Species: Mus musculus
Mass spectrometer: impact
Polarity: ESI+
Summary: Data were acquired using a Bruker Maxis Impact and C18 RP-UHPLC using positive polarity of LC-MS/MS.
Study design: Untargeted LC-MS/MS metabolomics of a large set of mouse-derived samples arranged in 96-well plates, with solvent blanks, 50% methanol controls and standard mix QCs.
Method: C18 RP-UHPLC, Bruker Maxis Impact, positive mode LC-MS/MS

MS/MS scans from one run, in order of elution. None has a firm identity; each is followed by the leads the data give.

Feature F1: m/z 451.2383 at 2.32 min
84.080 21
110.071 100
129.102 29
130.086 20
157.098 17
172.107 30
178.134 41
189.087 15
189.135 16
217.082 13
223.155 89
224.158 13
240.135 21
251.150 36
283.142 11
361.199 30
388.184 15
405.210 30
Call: Probably not a sample metabolite as such: calcium adduct ion, CaC17H39N4O7+. Confidence 0.51.

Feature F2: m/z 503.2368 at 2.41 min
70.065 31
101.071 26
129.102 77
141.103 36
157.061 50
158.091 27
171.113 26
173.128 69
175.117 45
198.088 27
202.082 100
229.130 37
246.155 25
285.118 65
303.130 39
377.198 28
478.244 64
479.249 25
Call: By mass alone: 101.071 C4H9N2O+, 70.065 C4H8N+.

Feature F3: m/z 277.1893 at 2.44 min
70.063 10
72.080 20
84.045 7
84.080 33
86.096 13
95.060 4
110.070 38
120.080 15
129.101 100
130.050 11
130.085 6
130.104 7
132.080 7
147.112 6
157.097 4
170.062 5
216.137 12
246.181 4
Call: By mass alone: 86.096 C5H12N+, 84.080 C5H10N+, 84.045 C4H6NO+, 72.080 C4H10N+, 70.063 C4H8N+. Candidate ion formulas, none certain: C16H25N2O2+, score 0.37.

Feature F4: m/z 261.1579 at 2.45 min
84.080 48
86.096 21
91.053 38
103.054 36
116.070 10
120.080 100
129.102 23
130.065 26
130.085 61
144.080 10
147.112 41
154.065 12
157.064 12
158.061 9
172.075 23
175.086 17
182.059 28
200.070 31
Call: Ion formula probably C15H21N2O2+. Confidence 0.54.
Peaks: 84.080 C5H10N+ | 86.096 C5H12N+ | 91.053 C7H7+ | 103.054 C8H7+ | 116.070 C5H10NO2+ | 130.065 C9H8N+ | 130.085 C6H12NO2+ | 144.080 C10H10N+ | 147.112 C6H15N2O2+ | 157.064 C11H9O+ | 172.075 C11H10NO+ loss of C4H11NO | 175.086 C10H11N2O+ loss of C5H10O

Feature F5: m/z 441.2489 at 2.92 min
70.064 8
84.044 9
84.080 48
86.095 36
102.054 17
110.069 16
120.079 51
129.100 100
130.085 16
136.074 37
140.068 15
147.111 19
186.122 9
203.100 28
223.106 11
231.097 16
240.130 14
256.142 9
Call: By mass alone: 102.054 C4H8NO2+, 86.095 C5H12N+, 84.080 C5H10N+, 70.064 C4H8N+.

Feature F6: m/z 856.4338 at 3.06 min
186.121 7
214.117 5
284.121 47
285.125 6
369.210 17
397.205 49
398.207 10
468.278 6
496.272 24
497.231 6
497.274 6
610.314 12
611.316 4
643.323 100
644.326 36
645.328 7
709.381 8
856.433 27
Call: C37H62N9O14+; most likely C37H61N9O14 as [M+H]+. No structure assigned. Confidence 0.85.
Peaks: 214.117 C9H16N3O3+ | 856.433 precursor
Possible structures for C37H61N9O14 [M+H]+ (probability): CCC(C)C(NC(=O)C(CCC(=O)O)NC(=O)CNC(=O)C1CCCN1C(=O)C(NC(=O)C(N)CC(N)=O)C(C)C)C(=O)NC(C(=O)NC(CCC(=O)O)C(=O)O)C(C)C (in silico) (0.07) | CC(C)CC(NC(=O)C(CCC(=O)O)NC(=O)CNC(=O)C1CCCN1C(=O)C(NC(=O)C(N)CC(N)=O)C(C)C)C(=O)NC(C(=O)NC(CCC(=O)O)C(=O)O)C(C)C (in silico) (0.04) | not listed (0.89)

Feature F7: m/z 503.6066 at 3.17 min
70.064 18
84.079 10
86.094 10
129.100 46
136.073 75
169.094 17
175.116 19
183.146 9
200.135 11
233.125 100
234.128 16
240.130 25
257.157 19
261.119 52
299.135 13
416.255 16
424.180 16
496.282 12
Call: By mass alone: 86.094 C5H12N+, 84.079 C5H10N+, 70.064 C4H8N+.

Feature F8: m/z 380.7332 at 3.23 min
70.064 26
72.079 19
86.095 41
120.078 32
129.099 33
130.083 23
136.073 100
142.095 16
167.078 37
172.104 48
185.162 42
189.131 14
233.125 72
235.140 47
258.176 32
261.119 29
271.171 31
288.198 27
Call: By mass alone: 86.095 C5H12N+, 72.079 C4H10N+, 70.064 C4H8N+.

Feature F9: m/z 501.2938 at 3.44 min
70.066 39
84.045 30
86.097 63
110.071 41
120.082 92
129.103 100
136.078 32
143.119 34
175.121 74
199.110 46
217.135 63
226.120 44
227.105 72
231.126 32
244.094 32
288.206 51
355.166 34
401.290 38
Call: By mass alone: 86.097 C5H12N+, 84.045 C4H6NO+, 70.066 C4H8N+.

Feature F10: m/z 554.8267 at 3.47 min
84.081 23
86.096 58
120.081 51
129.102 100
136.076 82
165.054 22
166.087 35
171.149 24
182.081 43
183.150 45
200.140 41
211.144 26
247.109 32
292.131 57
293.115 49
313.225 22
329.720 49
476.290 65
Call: By mass alone: 86.096 C5H12N+, 84.081 C5H10N+.

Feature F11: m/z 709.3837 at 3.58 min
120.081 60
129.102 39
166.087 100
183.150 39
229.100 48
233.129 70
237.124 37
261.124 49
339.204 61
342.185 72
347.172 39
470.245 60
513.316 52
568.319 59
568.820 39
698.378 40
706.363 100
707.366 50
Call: Unassigned.

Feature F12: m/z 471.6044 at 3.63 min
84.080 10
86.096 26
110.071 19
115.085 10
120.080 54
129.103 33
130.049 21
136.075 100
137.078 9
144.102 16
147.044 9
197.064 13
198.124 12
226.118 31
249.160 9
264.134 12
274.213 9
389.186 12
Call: By mass alone: 115.085 C5H11N2O+, 86.096 C5H12N+, 84.080 C5H10N+.

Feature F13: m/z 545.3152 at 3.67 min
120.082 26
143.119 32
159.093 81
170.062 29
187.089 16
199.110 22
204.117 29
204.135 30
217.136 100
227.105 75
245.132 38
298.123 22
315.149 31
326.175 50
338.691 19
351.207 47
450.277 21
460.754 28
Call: No confident match or formula.

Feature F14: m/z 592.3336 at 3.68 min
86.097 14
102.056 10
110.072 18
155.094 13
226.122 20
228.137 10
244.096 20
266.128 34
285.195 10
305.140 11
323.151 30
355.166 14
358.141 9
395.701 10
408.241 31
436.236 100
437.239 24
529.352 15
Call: By mass alone: 86.097 C5H12N+.

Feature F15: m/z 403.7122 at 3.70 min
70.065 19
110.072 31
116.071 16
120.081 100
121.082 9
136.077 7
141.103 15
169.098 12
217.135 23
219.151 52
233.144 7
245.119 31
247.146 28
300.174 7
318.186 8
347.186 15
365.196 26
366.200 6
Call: By mass alone: 116.071 C5H10NO2+, 70.065 C4H8N+.
